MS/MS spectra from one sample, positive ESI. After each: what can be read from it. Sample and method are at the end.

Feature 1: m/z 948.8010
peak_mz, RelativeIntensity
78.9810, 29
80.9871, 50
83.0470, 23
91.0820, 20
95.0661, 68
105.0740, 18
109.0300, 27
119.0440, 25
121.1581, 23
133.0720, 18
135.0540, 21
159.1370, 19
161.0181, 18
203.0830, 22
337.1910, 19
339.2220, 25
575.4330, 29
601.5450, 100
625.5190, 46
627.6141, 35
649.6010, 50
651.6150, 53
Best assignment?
Composition C59H107NNaO6+; not identified further. This ion alone may not settle the call. Retention time: 40.8 min.

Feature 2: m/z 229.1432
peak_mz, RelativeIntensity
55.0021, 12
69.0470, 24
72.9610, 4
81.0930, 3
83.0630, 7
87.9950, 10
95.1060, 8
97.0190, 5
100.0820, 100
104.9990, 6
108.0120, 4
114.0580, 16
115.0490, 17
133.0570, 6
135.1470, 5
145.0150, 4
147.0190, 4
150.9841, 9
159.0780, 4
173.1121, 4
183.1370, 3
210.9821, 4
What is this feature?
Ion formula probably C12H21O4+. This ion alone may not settle the call. Much of the strong signal is not assigned to this ion. Retention time: 40.8 min.

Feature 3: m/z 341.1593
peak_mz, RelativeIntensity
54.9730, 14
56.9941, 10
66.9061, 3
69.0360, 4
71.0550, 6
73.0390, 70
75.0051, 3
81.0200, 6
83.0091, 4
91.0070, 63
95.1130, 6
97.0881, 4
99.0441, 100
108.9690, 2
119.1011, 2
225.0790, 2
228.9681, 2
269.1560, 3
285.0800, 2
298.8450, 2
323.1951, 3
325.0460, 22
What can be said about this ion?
No annotation. Retention time: 40.8 min.

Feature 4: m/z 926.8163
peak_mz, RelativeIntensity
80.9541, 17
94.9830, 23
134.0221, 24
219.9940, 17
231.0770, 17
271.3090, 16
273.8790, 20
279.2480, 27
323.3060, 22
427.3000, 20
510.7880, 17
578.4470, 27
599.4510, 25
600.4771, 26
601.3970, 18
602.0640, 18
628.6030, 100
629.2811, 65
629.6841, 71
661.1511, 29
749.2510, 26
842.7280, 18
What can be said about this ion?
Composition C59H108NO6+; not identified further. Much of the strong signal is not assigned to this ion. Retention time: 40.8 min.

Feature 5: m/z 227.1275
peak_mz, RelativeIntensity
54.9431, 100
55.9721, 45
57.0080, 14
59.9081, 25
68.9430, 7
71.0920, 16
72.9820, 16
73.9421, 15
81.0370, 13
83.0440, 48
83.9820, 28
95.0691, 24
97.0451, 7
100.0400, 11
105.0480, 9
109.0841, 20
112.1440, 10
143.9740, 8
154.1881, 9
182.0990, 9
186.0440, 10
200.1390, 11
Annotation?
Composition C12H19O4+; not identified further. This scan alone may not settle the call. Much of the strong signal is not assigned to this ion. Retention time: 40.8 min.

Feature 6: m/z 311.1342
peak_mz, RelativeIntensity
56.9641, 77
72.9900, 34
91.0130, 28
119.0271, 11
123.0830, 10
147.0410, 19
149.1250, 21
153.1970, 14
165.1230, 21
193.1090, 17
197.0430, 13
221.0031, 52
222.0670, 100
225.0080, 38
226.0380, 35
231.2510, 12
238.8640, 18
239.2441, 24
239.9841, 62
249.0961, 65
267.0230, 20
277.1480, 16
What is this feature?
Likely siloxane background ion. This scan alone may not settle the call. (p = 0.93). Retention time: 40.8 min.

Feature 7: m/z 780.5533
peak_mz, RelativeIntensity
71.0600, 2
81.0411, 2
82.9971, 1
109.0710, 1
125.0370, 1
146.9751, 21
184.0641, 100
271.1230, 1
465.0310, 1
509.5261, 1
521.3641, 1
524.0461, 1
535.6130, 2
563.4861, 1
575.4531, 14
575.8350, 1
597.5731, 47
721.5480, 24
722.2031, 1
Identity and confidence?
A weak lead: PC 36:5, C44H78NO8P, [M+H]+. This scan alone may not settle the call. (p = 0.68). Retention time: 40.8 min.
Assigned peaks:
575.4531 C35H61NO5+•

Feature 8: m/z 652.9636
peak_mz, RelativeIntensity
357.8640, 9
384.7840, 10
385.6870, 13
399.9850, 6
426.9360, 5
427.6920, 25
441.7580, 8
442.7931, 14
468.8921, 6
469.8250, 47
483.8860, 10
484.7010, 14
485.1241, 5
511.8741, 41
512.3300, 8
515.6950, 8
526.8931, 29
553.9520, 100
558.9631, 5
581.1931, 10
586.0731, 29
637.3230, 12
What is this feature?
Likely inorganic or metal-containing ion. (p = 0.65). Retention time: 40.8 min.

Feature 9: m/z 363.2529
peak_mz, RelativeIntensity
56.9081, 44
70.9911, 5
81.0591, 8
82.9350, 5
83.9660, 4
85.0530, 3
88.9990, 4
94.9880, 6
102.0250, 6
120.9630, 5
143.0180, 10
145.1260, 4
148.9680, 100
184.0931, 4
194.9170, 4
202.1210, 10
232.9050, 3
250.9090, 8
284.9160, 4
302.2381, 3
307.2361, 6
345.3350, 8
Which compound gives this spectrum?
Ion formula probably C22H35O4+. Much of the strong signal is not assigned to this ion. Retention time: 40.8 min.

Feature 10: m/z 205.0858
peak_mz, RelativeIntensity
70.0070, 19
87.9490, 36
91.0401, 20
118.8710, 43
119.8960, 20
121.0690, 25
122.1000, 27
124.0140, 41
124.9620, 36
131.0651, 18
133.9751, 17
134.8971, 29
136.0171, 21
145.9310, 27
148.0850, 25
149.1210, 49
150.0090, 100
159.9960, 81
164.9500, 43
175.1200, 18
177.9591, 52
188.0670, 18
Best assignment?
Ion formula probably C12H13O3+. Much of the strong signal is not assigned to this ion. Retention time: 40.8 min.

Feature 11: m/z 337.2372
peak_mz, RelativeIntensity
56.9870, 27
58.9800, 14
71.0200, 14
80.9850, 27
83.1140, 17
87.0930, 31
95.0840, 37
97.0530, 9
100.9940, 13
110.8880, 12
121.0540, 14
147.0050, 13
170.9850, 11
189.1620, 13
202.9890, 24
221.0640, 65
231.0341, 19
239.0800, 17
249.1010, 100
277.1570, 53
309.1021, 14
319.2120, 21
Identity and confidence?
Ion formula probably C20H33O4+. Much of the strong signal is not assigned to this ion. Retention time: 40.8 min.

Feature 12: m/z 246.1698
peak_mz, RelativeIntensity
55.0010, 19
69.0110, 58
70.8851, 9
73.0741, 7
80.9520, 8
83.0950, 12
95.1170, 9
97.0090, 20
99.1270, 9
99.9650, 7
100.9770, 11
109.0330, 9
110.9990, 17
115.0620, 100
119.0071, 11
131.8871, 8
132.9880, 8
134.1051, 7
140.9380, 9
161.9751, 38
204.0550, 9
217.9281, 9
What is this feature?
Composition C12H24NO4+; not identified further. Much of the strong signal is not assigned to this ion. Retention time: 40.8 min.

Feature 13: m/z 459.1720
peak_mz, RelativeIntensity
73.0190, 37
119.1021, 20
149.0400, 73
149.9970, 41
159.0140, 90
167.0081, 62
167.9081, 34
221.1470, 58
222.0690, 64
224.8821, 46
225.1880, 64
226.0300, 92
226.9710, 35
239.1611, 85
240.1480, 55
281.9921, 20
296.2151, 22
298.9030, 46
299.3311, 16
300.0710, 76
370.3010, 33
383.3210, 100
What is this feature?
No confident match or formula. Retention time: 40.8 min.

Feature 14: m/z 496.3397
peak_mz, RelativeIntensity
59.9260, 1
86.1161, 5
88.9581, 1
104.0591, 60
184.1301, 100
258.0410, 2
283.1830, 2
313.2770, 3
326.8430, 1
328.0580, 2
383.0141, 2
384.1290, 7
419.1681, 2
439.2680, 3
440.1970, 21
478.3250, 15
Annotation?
Composition C24H51NO7P+; not identified further. This scan alone may not settle the call. Retention time: 40.9 min.

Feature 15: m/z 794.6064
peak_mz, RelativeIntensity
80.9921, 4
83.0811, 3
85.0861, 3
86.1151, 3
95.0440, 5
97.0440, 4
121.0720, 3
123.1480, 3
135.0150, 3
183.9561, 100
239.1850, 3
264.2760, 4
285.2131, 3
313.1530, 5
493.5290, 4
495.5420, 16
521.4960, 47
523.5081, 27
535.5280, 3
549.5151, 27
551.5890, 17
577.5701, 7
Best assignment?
Likely the lipid PC O-38:5 (C46H84NO7P, [M+H]+). This scan alone may not settle the call. (p = 0.78). Retention time: 40.9 min.
Assigned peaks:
521.4960 C37H63N+•
523.5081 C34H67O3+
577.5701 C42H73+

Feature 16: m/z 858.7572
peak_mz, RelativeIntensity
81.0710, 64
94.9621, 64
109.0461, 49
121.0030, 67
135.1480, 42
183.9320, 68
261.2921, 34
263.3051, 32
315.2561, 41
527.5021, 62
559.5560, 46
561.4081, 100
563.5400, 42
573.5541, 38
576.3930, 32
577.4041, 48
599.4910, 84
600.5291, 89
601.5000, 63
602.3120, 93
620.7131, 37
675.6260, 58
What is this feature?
Ion formula probably C54H100NO6+. This scan alone may not settle the call. Retention time: 40.9 min.

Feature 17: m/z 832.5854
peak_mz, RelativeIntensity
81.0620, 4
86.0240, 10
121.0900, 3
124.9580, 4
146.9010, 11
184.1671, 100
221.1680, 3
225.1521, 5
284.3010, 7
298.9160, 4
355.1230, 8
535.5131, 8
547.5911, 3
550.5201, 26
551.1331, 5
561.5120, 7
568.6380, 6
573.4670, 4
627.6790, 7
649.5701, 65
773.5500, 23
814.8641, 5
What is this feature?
Ion formula probably C48H83NO8P+. Retention time: 40.9 min.

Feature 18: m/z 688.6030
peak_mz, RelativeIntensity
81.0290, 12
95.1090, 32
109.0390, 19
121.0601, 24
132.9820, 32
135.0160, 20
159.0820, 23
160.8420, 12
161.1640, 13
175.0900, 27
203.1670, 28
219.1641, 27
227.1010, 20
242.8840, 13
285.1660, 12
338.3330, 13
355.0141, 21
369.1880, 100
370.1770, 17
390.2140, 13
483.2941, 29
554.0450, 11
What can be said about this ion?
Ion formula probably C47H78NO2+. This scan alone may not settle the call. Much of the strong signal is not assigned to this ion. Retention time: 40.9 min.

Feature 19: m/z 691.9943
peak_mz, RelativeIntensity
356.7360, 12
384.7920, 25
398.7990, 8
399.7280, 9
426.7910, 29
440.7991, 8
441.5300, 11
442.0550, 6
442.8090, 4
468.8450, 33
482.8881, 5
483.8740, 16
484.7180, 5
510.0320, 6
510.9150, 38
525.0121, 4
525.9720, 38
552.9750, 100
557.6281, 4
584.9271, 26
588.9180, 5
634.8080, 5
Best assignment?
Likely inorganic or metal-containing ion. (p = 0.65). Retention time: 40.9 min.

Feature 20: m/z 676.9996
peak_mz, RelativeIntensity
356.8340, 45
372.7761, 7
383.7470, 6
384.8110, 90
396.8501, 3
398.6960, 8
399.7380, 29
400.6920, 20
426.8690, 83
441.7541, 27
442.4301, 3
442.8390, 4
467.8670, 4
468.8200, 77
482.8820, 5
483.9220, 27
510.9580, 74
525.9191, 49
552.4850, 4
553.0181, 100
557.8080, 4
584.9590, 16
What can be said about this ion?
Likely inorganic or metal-containing ion. (p = 0.65). Retention time: 40.9 min.

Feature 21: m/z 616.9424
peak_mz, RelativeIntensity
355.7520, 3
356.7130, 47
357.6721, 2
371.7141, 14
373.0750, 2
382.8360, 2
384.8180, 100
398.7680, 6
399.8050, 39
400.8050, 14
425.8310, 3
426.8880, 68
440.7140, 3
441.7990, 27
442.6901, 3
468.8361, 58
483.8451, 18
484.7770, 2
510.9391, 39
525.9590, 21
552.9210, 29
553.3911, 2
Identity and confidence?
Likely inorganic or metal-containing ion. (p = 0.65). Retention time: 40.9 min.

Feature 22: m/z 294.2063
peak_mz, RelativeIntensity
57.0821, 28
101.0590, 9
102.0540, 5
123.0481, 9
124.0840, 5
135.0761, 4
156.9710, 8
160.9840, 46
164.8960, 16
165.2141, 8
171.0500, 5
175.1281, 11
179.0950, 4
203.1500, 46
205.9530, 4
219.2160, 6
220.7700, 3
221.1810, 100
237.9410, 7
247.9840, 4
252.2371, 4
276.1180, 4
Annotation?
Ion formula probably C17H28NO3+. Much of the strong signal is not assigned to this ion. Retention time: 40.9 min.

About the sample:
Organism: Homo sapiens
MS platform: Orbitrap Eclipse
Material: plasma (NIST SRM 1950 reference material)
Method: MS/MS in quadrupole linear ion trap
Project: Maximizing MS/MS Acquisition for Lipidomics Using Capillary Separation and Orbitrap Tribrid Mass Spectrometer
